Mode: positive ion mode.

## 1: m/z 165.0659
150.1156:20 149.1073:21 148.0868:16 137.1073:86 135.0916:18 123.0919:42 122.0840:55 109.0764:459[C6H9N2+] 102.1111:44 101.1077:510 99.0918:22 95.0608:999[C5H7N2+] 80.0577:14 80.0504:21 71.0861:209 68.0500:38 58.0658:129 57.0705:128 56.0501:19
-> Ion formula probably C8H9N2O2+. The spectrum may be mixed. Elutes at 0.8 min. Collision energy 57.

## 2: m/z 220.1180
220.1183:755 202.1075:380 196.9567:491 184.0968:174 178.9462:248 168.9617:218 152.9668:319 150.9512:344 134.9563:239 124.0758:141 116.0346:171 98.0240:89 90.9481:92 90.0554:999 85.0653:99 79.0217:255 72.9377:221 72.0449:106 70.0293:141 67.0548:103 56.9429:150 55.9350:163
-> Tentatively pantothenic acid, CC(C)(CO)C(O)C(=O)NCCC(=O)O (C9H17NO5, [M+H]+). The spectrum may be mixed. Elutes at 0.9 min. Collision energy 57.

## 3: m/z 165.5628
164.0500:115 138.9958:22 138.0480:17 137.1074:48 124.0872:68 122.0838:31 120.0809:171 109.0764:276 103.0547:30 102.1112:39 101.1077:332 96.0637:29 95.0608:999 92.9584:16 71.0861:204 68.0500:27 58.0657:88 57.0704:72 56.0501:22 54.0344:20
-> Likely multiply charged ion. This ion alone may not settle the call. The spectrum may be mixed. Elutes at 0.8 min. Collision energy 57.

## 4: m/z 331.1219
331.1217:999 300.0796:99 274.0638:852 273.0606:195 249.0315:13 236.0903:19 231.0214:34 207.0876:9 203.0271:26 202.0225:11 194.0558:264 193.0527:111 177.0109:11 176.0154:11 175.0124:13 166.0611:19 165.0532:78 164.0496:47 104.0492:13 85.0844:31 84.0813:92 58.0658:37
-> Precursor loses CH5N to 300.0796. By mass alone: 84.0813 C5H10N+. Elutes at 0.8 min. Collision energy 57.

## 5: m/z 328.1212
328.1215:358[C18H19ClN3O+ precursor] 297.0798:31 271.0632:342[C15H12ClN2O+] 228.0224:13 211.1078:80 200.0256:11 193.0524:122[C10H10ClN2+] 183.1130:279 164.0497:42 155.1183:18 138.0912:27 118.0865:587 118.0661:15 116.0709:14 84.0812:48[C5H10N+] 84.0449:270[C4H6NO+] 72.0813:999[C4H10N+] 70.0657:26 58.0657:14 57.0579:20 56.0501:29 55.0548:157[C4H7+]
-> Tentatively Loxapine, CN1CCN(C2=Nc3ccccc3Oc3ccc(Cl)cc32)CC1 (C18H18ClN3O, [M+H]+). Class: Benzoxazines. The spectrum may be mixed. Elutes at 1.6 min. Collision energy 57.
Candidates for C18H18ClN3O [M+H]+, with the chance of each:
- Loxapine, CN1CCN(C2=Nc3ccccc3Oc3ccc(Cl)cc32)CC1, p=0.65
- CN1CCN(C2=Nc3ccccc3Oc3cccc(Cl)c32)CC1, p=0.04
- CN1CCN(c2cc(Cl)cc3c2Oc2ccccc2C=N3)CC1, p=0.04
- CN1CCN(C2=c3cc(Cl)ccc3=Nc3ccccc3O2)CC1, p=0.04
- something else, p=0.23

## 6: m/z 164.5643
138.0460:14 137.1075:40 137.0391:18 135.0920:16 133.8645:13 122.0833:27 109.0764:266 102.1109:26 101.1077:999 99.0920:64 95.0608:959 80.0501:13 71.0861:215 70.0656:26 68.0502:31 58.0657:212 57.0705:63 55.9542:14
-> Likely multiply charged ion. This ion alone may not settle the call. Elutes at 0.8 min. Collision energy 57.

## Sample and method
Instrument: Thermo Q Exactive HF hybrid Orbitrap
Dose: 20 µM
Run type: medium control
Material: bacterial growth medium
Treatment: Loxapinesuccinate
Medium: Brain Heart Infusion
Sample: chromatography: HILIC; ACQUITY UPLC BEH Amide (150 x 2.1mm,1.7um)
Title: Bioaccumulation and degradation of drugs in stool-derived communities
